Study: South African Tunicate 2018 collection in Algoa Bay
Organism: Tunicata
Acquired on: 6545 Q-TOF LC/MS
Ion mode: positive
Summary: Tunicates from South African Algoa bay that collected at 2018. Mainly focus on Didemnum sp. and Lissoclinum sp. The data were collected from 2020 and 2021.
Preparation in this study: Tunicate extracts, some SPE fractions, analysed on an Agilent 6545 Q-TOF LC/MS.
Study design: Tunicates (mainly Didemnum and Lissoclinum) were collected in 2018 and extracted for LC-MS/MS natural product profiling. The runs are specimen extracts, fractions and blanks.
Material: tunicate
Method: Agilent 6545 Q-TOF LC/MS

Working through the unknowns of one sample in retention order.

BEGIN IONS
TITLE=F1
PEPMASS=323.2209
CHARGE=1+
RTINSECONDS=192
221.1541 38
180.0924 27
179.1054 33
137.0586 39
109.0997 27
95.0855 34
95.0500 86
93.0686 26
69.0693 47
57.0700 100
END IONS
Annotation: Tentative composition C19H31O4+. (p = 0.85).
Peaks: m/z 57.0700 C4H9+; m/z 69.0693 C5H9+; m/z 95.0500 C6H7O+; m/z 95.0855 C7H11+; m/z 137.0586 C8H9O2+; m/z 221.1541 C14H21O2+
Ranked candidates for C19H30O4 [M+H]+: Rapanone, CCCCCCCCCCCCCC1=C(O)C(=O)C=C(O)C1=O 0.24; other 0.76

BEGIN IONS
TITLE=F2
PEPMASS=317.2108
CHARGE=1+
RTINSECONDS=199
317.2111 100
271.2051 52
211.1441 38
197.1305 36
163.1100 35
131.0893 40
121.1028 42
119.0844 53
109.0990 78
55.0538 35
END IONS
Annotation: C20H29O3+; most likely C20H28O3 as [M+H]+. No structure assigned. Some main peaks are unassigned, so the spectrum may be mixed.

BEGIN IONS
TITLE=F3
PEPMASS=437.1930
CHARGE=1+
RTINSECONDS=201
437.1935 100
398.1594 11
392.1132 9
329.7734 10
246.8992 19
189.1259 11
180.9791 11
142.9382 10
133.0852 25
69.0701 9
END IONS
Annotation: Tentative composition C24H30NaO6+. This scan alone may not settle the call.

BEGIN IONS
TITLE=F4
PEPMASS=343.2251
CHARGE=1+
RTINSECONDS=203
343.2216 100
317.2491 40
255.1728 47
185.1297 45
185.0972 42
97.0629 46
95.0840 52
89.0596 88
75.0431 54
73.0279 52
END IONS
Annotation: Fragments with one fitting formula: 89.0596 C4H9O2+, 73.0279 C3H5O2+. Often a marker: 89.0596 (polyethylene glycol unit); isomers are possible.

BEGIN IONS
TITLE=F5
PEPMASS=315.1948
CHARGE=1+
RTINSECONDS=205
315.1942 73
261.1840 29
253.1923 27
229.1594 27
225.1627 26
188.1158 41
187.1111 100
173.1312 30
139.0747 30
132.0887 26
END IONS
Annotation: Ion formula C20H27O3+; adduct and structure open.

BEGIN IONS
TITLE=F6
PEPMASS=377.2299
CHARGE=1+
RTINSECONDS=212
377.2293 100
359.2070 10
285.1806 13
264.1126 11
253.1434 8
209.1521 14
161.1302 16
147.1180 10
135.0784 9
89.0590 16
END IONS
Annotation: Tentative composition C20H34NaO5+. (p = 0.80).
Peaks: m/z 135.0784 C7H12NaO+; m/z 209.1521 C11H22NaO2+; m/z 253.1434 C14H21O4+; m/z 377.2293 C20H34NaO5+ (precursor)

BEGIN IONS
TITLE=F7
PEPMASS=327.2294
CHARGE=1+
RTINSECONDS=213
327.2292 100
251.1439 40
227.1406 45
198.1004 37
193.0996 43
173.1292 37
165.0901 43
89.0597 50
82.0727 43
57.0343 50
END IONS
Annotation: Tentative composition C20H32NaO2+.

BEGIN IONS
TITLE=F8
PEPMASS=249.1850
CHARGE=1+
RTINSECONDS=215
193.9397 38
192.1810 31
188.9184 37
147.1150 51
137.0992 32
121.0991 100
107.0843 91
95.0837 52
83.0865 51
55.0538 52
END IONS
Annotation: Tentative composition C16H25O2+. Some main peaks are unassigned, so the spectrum may be mixed.

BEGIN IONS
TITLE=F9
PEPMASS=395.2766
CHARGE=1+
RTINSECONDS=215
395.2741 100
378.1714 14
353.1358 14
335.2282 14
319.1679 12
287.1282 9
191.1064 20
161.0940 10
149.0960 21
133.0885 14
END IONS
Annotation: Fragments with one fitting formula: 149.0960 C10H13O+.

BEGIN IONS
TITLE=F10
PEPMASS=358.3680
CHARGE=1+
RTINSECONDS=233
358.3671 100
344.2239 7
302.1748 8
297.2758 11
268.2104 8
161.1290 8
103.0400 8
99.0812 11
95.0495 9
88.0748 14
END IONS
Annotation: Tentative composition C22H48NO2+.

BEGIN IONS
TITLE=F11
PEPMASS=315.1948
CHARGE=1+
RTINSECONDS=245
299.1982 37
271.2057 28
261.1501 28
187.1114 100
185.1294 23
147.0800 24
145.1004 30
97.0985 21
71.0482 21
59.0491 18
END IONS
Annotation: C20H27O3+; most likely C20H26O3 as [M+H]+. No structure assigned. (p = 0.80).
Peaks: m/z 59.0491 C3H7O+; m/z 71.0482 C4H7O+; m/z 145.1004 C11H13+; m/z 147.0800 C10H11O+; m/z 187.1114 C13H15O+; m/z 271.2057 C19H27O+ (CO2 lost)
Ranked candidates for C20H26O3 [M+H]+: CC(C)c1ccc2c(c1)C(=O)CC1C(C)(C(=O)O)CCCC21C 0.21; Taxodione, CC(C)C1=CC2=CC(=O)C3C(C)(C)CCCC3(C)C2=C(O)C1=O 0.04; CC(C)C1=CC(O)=C2C(=CC(=O)C3C(C)(C)CCCC23C)C1=O 0.04; other 0.71

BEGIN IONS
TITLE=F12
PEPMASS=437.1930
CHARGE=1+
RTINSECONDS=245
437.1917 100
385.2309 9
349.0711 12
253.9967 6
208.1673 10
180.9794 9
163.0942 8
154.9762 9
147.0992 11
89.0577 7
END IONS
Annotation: Tentative composition C24H30NaO6+. This scan alone may not settle the call.

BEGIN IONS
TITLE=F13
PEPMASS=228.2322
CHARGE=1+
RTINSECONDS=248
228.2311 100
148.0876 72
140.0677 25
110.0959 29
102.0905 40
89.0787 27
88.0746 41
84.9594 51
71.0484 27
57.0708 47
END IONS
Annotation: C14H30NO+; most likely C14H29NO as [M+H]+. No structure assigned.

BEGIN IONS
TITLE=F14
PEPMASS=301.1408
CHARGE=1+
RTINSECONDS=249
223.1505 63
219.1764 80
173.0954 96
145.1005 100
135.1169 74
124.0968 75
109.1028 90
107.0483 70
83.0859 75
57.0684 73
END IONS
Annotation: Tentative composition C16H22NaO4+.

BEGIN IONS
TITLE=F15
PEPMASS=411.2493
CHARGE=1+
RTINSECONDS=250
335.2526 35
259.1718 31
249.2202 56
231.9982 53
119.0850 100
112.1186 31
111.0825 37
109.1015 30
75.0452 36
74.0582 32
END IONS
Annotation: Tentative composition C24H36NaO4+. This scan alone may not settle the call.
